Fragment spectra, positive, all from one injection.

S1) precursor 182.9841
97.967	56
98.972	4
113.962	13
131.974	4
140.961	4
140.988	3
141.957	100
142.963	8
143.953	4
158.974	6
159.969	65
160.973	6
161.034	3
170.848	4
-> Likely inorganic or metal-containing ion. Confidence 0.80. Eluted at 864 s.

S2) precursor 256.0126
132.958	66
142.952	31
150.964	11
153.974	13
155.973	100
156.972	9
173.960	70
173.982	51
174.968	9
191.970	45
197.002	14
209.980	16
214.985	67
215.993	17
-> Likely inorganic or metal-containing ion. Confidence 0.80. Eluted at 865 s.

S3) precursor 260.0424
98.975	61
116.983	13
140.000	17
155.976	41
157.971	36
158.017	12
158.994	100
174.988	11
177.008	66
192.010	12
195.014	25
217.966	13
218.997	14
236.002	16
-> Reads as calcium adduct ion (CaC8H14NO6+). This scan alone may not settle the call. Confidence 0.93. Eluted at 866 s.

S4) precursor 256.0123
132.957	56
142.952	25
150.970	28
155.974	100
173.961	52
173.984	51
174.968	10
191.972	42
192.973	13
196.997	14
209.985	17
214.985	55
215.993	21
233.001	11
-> Likely inorganic or metal-containing ion. Confidence 0.80. Eluted at 866 s.

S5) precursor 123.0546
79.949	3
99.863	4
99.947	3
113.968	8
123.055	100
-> Ion formula probably C6H7N2O+. Eluted at 866 s.

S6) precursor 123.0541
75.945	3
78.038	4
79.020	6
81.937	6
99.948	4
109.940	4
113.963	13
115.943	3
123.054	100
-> Ion formula probably C6H7N2O+. This scan alone may not settle the call. Eluted at 870 s.

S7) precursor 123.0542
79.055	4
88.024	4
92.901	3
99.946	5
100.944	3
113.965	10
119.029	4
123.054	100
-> Ion formula probably C6H7N2O+. This scan alone may not settle the call. Eluted at 872 s.

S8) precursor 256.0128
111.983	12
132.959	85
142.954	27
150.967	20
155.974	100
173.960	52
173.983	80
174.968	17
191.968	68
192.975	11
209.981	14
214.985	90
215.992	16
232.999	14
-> Likely inorganic or metal-containing ion. Confidence 0.80. Eluted at 872 s.

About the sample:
Organism or sample type: Mus musculus
Acquired on: maXis
Health: autism spectrum disorder model
Data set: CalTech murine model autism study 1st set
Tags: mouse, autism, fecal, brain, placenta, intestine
